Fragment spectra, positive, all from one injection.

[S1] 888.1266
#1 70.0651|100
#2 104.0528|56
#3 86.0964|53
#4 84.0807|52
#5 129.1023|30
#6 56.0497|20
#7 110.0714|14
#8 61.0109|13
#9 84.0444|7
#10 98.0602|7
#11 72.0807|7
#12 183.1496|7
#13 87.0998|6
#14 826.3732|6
Low-mass fragments fit 129.1023 C6H13N2O+, 110.0714 C5H8N3+, 98.0602 C5H8NO+, 86.0964 C5H12N+, 84.0807 C5H10N+, 84.0444 C4H6NO+, 72.0807 C4H10N+, 70.0651 C4H8N+, 56.0497 C3H6N+. Commonly read as 86.0964 (leucine or isoleucine immonium), 84.0807 (lysine or pipecolate immonium), 70.0651 (proline immonium), though other structures fit. No confident formula. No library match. Elutes at 4.1 min.

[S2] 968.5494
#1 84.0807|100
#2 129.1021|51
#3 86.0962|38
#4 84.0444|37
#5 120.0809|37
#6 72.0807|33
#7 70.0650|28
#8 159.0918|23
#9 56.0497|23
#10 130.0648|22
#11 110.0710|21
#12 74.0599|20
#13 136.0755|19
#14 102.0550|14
Low-mass fragments fit 159.0918 C10H11N2+, 136.0755 C8H10NO+, 130.0648 C9H8N+, 129.1021 C6H13N2O+, 120.0809 C8H10N+, 110.0710 C5H8N3+, 102.0550 C4H8NO2+, 86.0962 C5H12N+, 84.0807 C5H10N+, 84.0444 C4H6NO+, 74.0599 C3H8NO+, 72.0807 C4H10N+, 70.0650 C4H8N+, 56.0497 C3H6N+. Commonly read as 159.0918 (tryptophan immonium), 136.0755 (tyrosine immonium), 130.0648 (indole methylene), though other structures fit. No confident formula. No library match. Elutes at 4.5 min.

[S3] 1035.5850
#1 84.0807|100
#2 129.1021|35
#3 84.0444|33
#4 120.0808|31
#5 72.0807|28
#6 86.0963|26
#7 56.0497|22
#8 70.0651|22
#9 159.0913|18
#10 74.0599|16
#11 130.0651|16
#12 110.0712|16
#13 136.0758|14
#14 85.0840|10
Best ion formula, uncertain: C52H79N10O12+. This ion alone may not settle the call. Elutes at 4.5 min.
Annotated peaks: m/z 159.0913 C10H11N2+; m/z 136.0758 C8H10NO+; m/z 130.0651 C9H8N+; m/z 129.1021 C6H13N2O+; m/z 120.0808 C8H10N+; m/z 110.0712 C5H8N3+; m/z 86.0963 C5H12N+; m/z 84.0807 C5H10N+; m/z 84.0444 C4H6NO+; m/z 74.0599 C3H8NO+; m/z 72.0807 C4H10N+; m/z 70.0651 C4H8N+; m/z 56.0497 C3H6N+

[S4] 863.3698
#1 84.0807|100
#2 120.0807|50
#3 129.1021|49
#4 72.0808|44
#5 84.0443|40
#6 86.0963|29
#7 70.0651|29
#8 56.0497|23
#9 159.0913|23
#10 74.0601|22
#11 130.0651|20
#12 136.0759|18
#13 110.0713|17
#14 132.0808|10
Low-mass fragments fit 159.0913 C10H11N2+, 136.0759 C8H10NO+, 132.0808 C9H10N+, 130.0651 C9H8N+, 129.1021 C6H13N2O+, 120.0807 C8H10N+, 110.0713 C5H8N3+, 86.0963 C5H12N+, 84.0807 C5H10N+, 84.0443 C4H6NO+, 74.0601 C3H8NO+, 72.0808 C4H10N+, 70.0651 C4H8N+, 56.0497 C3H6N+. Commonly read as 159.0913 (tryptophan immonium), 136.0759 (tyrosine immonium), 130.0651 (indole methylene), though other structures fit. No confident formula. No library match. Elutes at 4.5 min.

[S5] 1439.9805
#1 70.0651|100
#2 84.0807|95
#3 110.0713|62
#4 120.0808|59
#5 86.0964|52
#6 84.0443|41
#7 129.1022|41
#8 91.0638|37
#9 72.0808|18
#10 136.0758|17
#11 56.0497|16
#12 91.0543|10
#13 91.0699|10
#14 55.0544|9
Low-mass fragments fit 136.0758 C8H10NO+, 129.1022 C6H13N2O+, 120.0808 C8H10N+, 110.0713 C5H8N3+, 91.0543 C7H7+, 86.0964 C5H12N+, 84.0807 C5H10N+, 84.0443 C4H6NO+, 72.0808 C4H10N+, 70.0651 C4H8N+, 56.0497 C3H6N+, 55.0544 C4H7+. Commonly read as 136.0758 (tyrosine immonium), 120.0808 (phenylalanine immonium), 110.0713 (histidine immonium), though other structures fit. No confident formula. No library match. Elutes at 4.9 min.

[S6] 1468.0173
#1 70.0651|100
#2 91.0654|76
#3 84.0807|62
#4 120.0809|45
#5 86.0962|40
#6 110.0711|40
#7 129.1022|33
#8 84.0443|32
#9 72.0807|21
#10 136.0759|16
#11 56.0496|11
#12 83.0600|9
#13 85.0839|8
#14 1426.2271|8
Low-mass fragments fit 136.0759 C8H10NO+, 129.1022 C6H13N2O+, 120.0809 C8H10N+, 110.0711 C5H8N3+, 86.0962 C5H12N+, 84.0807 C5H10N+, 84.0443 C4H6NO+, 83.0600 C4H7N2+, 72.0807 C4H10N+, 70.0651 C4H8N+, 56.0496 C3H6N+. Commonly read as 136.0759 (tyrosine immonium), 120.0809 (phenylalanine immonium), 110.0711 (histidine immonium), though other structures fit. No confident formula. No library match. Elutes at 4.9 min.

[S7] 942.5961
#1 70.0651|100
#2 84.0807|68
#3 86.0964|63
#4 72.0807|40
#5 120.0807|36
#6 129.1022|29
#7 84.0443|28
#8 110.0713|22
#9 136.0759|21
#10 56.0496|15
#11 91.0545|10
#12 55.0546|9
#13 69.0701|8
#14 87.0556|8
Low-mass fragments fit 136.0759 C8H10NO+, 129.1022 C6H13N2O+, 120.0807 C8H10N+, 110.0713 C5H8N3+, 91.0545 C7H7+, 87.0556 C3H7N2O+, 86.0964 C5H12N+, 84.0807 C5H10N+, 84.0443 C4H6NO+, 72.0807 C4H10N+, 70.0651 C4H8N+, 69.0701 C5H9+, 56.0496 C3H6N+, 55.0546 C4H7+. Commonly read as 136.0759 (tyrosine immonium), 120.0807 (phenylalanine immonium), 110.0713 (histidine immonium), though other structures fit. No confident formula. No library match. Elutes at 5.0 min.

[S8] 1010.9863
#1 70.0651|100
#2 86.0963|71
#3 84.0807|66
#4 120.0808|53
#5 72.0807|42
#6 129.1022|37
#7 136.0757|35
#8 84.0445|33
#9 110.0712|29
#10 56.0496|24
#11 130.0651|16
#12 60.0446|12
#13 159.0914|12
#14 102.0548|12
Low-mass fragments fit 159.0914 C10H11N2+, 136.0757 C8H10NO+, 130.0651 C9H8N+, 129.1022 C6H13N2O+, 120.0808 C8H10N+, 110.0712 C5H8N3+, 102.0548 C4H8NO2+, 86.0963 C5H12N+, 84.0807 C5H10N+, 84.0445 C4H6NO+, 72.0807 C4H10N+, 70.0651 C4H8N+, 60.0446 C2H6NO+, 56.0496 C3H6N+. Commonly read as 136.0757 (tyrosine immonium), 130.0651 (indole methylene), 120.0808 (phenylalanine immonium), though other structures fit. No confident formula. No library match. Elutes at 5.1 min.

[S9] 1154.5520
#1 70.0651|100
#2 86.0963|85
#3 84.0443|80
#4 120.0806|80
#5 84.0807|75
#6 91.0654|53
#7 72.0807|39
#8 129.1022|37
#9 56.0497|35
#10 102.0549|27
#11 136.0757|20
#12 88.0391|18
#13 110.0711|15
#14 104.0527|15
Low-mass fragments fit 136.0757 C8H10NO+, 129.1022 C6H13N2O+, 120.0806 C8H10N+, 110.0711 C5H8N3+, 102.0549 C4H8NO2+, 88.0391 C3H6NO2+, 86.0963 C5H12N+, 84.0807 C5H10N+, 84.0443 C4H6NO+, 72.0807 C4H10N+, 70.0651 C4H8N+, 56.0497 C3H6N+. Commonly read as 136.0757 (tyrosine immonium), 120.0806 (phenylalanine immonium), 86.0963 (leucine or isoleucine immonium), though other structures fit. No confident formula. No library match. Elutes at 5.1 min.

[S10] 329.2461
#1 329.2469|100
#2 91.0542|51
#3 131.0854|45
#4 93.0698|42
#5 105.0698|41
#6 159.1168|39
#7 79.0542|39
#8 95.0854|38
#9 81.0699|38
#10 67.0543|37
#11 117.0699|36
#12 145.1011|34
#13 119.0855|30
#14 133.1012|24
Likely the lipid FA 22:5;O (C22H34O3, [M+H-H2O]+). Elutes at 7.6 min.
Annotated peaks: m/z 329.2469 C22H33O2+ (precursor); m/z 159.1168 C12H15+; m/z 145.1011 C11H13+; m/z 133.1012 C10H13+; m/z 131.0854 C10H11+; m/z 119.0855 C9H11+; m/z 117.0699 C9H9+; m/z 105.0698 C8H9+; m/z 95.0854 C7H11+; m/z 93.0698 C7H9+; m/z 91.0542 C7H7+; m/z 81.0699 C6H9+; m/z 79.0542 C6H7+; m/z 67.0543 C5H7+

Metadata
Sample origin: Mus musculus
Instrument: Q Exactive
Extract: 70% methanol
Material: ileum
Genotype: wild type
Title: BAAT knockout mouse metabolome
